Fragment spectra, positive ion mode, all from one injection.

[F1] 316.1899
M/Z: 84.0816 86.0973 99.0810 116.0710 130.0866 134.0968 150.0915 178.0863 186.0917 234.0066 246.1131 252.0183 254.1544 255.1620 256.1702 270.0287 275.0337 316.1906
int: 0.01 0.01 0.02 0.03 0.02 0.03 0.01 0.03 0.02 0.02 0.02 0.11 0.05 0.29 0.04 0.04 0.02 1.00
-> Mass differences fit C2H4O2 to 256.1702. Small ions: 134.0968 C9H12N+, 130.0866 C6H12NO2+, 116.0710 C5H10NO2+, 99.0810 C6H11O+, 86.0973 C5H12N+, 84.0816 C5H10N+. Formula: undetermined. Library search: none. Eluted at 235 s.

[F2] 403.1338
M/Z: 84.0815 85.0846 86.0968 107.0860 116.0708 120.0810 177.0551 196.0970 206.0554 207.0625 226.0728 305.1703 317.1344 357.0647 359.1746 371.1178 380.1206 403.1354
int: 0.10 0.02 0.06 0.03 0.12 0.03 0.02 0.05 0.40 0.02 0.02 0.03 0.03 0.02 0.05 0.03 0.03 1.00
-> Small ions: 120.0810 C8H10N+, 116.0708 C5H10NO2+, 107.0860 C8H11+, 86.0968 C5H12N+, 84.0815 C5H10N+. Formula: undetermined. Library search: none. Eluted at 236 s.

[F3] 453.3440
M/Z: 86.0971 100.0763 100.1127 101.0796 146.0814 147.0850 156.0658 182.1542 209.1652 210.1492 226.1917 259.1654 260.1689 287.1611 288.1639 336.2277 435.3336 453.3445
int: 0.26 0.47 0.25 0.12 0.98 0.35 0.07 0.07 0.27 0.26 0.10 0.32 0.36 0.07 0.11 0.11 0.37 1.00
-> Ion formula probably C24H45N4O4+. Estimated probability 0.53. Eluted at 248 s.
Candidates for C24H44N4O4 [M+H]+, with the chance of each: 28% O=C1CCCCC(=O)NCCCCCCNC(=O)CCCCC(=O)NCCCCCCN1 | 18% O=C1CCCCCNC(=O)CCCCCNC(=O)CCCCCNC(=O)CCCCCN1 | 54% none of these
Peak formulas, by exact mass: 453.3445 C24H45N4O4+ precursor | 435.3336 C24H43N4O3+ | 336.2277 C18H30N3O3+ | 259.1654 C12H23N2O4+ | 226.1917 C12H24N3O+ | 210.1492 C12H20NO2+ | 209.1652 C12H21N2O+ | 182.1542 C11H20NO+ | 156.0658 C7H10NO3+ | 146.0814 C6H12NO3+ | 100.1127 C6H14N+ | 100.0763 C5H10NO+ | 86.0971 C5H12N+

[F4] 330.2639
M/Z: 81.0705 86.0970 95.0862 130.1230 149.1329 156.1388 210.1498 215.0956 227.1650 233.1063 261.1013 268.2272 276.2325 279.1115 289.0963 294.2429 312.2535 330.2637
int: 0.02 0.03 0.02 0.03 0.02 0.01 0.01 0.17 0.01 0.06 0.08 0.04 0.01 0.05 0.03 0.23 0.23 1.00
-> Ion C18H36NO4+, likely [M+H]+ of C18H35NO4; structure open. Estimated probability 0.77. Eluted at 252 s.
Peak formulas, by exact mass: 330.2637 C18H36NO4+ precursor | 312.2535 C18H34NO3+ | 294.2429 C18H32NO2+ | 276.2325 C18H30NO+ | 268.2272 C16H30NO2+ | 227.1650 C13H23O3+ | 156.1388 C9H18NO+ | 149.1329 C11H17+ | 130.1230 C7H16NO+ | 95.0862 C7H11+ | 86.0970 C5H12N+ | 81.0705 C6H9+

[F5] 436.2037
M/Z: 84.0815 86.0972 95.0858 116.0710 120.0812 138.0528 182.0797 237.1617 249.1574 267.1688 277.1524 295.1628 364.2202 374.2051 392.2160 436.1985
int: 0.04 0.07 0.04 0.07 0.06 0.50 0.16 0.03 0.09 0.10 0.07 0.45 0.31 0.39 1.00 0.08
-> Small ions: 120.0812 C8H10N+, 116.0710 C5H10NO2+, 86.0972 C5H12N+. Formula: undetermined. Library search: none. Eluted at 276 s.

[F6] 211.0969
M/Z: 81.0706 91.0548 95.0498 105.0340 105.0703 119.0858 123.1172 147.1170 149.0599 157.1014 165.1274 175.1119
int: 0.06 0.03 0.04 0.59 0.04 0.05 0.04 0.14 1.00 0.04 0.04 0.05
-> Tentatively 2-(2-Hydroxyethoxy)ethyl benzoate, O=C(OCCOCCO)c1ccccc1 (C11H14O4, [M+H]+). Estimated probability 0.55. Eluted at 287 s.
Candidates for C11H14O4 [M+H]+, with the chance of each: 55% 2-(2-Hydroxyethoxy)ethyl benzoate, O=C(OCCOCCO)c1ccccc1 | 45% none of these
Peak formulas, by exact mass: 149.0599 C9H9O2+ | 119.0858 C9H11+ | 105.0703 C8H9+ | 105.0340 C7H5O+ | 81.0706 C6H9+

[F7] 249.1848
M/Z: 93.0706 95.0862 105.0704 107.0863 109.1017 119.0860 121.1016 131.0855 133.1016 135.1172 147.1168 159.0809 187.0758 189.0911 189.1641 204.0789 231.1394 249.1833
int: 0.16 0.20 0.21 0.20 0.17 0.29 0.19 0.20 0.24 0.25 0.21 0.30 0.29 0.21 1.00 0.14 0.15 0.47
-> Ion C16H25O2+, likely [M+H]+ of C16H24O2; structure open. Estimated probability 0.75. Eluted at 290 s.
Peak formulas, by exact mass: 249.1833 C16H25O2+ precursor | 189.1641 C14H21+ | 147.1168 C11H15+ | 135.1172 C10H15+ | 133.1016 C10H13+ | 131.0855 C10H11+ | 121.1016 C9H13+ | 119.0860 C9H11+ | 109.1017 C8H13+ | 107.0863 C8H11+ | 105.0704 C8H9+ | 95.0862 C7H11+ | 93.0706 C7H9+

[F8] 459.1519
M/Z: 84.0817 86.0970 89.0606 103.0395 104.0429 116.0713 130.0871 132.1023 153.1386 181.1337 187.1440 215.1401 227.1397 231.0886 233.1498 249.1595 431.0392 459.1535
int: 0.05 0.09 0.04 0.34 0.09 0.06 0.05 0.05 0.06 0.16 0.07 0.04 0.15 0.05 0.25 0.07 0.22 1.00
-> Small ions: 153.1386 C9H17N2+, 132.1023 C6H14NO2+, 130.0871 C6H12NO2+, 116.0713 C5H10NO2+, 103.0395 C4H7O3+, 89.0606 C4H9O2+, 86.0970 C5H12N+, 84.0817 C5H10N+. Formula: undetermined. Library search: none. Eluted at 294 s.

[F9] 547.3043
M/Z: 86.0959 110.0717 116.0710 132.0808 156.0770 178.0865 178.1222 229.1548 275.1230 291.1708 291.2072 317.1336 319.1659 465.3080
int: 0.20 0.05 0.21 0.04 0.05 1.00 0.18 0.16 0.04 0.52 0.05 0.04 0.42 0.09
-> Small ions: 116.0710 C5H10NO2+, 86.0959 C5H12N+. Formula: undetermined. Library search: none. Eluted at 307 s.

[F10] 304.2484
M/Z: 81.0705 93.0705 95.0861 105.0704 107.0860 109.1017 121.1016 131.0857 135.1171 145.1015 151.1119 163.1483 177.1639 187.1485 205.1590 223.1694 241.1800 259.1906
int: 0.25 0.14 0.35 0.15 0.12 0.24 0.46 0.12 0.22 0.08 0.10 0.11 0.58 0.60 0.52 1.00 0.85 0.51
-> Ion formula probably C16H34NO4+. Estimated probability 0.70. Eluted at 309 s.
Peak formulas, by exact mass: 259.1906 C14H27O4+ | 241.1800 C14H25O3+ | 223.1694 C14H23O2+ | 205.1590 C14H21O+ | 187.1485 C14H19+ | 177.1639 C13H21+ | 163.1483 C12H19+ | 151.1119 C10H15O+ | 145.1015 C11H13+ | 135.1171 C10H15+ | 131.0857 C10H11+ | 121.1016 C9H13+ | 109.1017 C8H13+ | 107.0860 C8H11+ | 105.0704 C8H9+ | 95.0861 C7H11+ | 93.0705 C7H9+ | 81.0705 C6H9+

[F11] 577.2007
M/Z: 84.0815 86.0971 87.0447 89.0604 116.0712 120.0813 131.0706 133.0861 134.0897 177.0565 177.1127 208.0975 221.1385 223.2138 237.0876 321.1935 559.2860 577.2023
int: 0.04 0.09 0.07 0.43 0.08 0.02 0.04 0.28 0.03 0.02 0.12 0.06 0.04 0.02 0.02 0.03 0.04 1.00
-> Small ions: 131.0706 C6H11O3+, 116.0712 C5H10NO2+, 89.0604 C4H9O2+, 87.0447 C4H7O2+, 86.0971 C5H12N+, 84.0815 C5H10N+. Formula: undetermined. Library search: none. Eluted at 312 s.

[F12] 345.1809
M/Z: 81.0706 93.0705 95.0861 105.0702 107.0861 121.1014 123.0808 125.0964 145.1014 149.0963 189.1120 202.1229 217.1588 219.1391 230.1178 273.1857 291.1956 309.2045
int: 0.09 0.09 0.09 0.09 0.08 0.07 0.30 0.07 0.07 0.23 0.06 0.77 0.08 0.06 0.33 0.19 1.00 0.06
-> Ion formula probably C19H25N2O4+. The call may need more than this one scan. Estimated probability 0.61. Eluted at 320 s.
Candidates for C19H24N2O4 [M+H]+, with the chance of each: 9% CC(C)C(NC(=O)C=Cc1ccccc1)C(=O)N1CCCC1C(=O)O | 4% O=C(O)C1CCCN1C(=O)C1CCCN1C(=O)CCc1ccccc1 (in silico) | 87% none of these
Peak formulas, by exact mass: 273.1857 C18H25O2+ | 230.1178 C14H16NO2+ | 219.1391 C14H19O2+ | 217.1588 C15H21O+ | 202.1229 C13H16NO+ | 189.1120 C9H17O4+ | 149.0963 C10H13O+ | 145.1014 C11H13+ | 125.0964 C8H13O+ | 123.0808 C8H11O+ | 121.1014 C9H13+ | 107.0861 C8H11+ | 105.0702 C8H9+ | 95.0861 C7H11+ | 93.0705 C7H9+ | 81.0706 C6H9+

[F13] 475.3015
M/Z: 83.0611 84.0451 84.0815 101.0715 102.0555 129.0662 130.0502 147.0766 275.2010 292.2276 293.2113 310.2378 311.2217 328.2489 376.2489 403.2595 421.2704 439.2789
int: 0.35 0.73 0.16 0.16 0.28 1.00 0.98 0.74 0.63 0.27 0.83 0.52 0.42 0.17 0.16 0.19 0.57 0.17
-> Ion formula probably C23H43N2O8+. Estimated probability 0.70. Eluted at 322 s.
Peak formulas, by exact mass: 421.2704 C23H37N2O5+ | 403.2595 C23H35N2O4+ | 376.2489 C22H34NO4+ | 328.2489 C18H34NO4+ | 311.2217 C18H31O4+ | 310.2378 C18H32NO3+ | 293.2113 C18H29O3+ | 292.2276 C18H30NO2+ | 147.0766 C5H11N2O3+ | 130.0502 C5H8NO3+ | 129.0662 C5H9N2O2+ | 102.0555 C4H8NO2+ | 101.0715 C4H9N2O+ | 84.0815 C5H10N+ | 84.0451 C4H6NO+ | 83.0611 C4H7N2+

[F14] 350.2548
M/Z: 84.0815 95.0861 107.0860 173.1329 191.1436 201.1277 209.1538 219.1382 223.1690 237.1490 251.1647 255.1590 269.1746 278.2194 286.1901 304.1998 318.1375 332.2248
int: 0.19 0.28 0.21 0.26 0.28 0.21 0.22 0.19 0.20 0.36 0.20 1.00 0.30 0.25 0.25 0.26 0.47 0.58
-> Small ions: 107.0860 C8H11+, 95.0861 C7H11+, 84.0815 C5H10N+. Formula: undetermined. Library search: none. Eluted at 325 s.

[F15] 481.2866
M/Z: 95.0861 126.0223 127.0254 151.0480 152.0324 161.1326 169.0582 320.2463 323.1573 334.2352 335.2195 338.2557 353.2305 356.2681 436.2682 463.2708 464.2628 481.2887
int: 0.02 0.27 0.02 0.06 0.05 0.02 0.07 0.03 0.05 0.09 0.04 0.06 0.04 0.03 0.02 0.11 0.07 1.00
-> Small ions: 161.1326 C12H17+, 95.0861 C7H11+. Formula: undetermined. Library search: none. Eluted at 330 s.

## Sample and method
Species: Mus musculus
Instrument: Q Exactive
Preparation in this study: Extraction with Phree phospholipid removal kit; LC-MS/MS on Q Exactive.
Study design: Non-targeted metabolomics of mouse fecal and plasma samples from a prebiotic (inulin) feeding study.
Extract: Phree phospholipid removal kit
Material: feces
Treatment: inulin prebiotic
Study: Plasma and Fecal Samples
Tags: metabolomics, plasma
Repository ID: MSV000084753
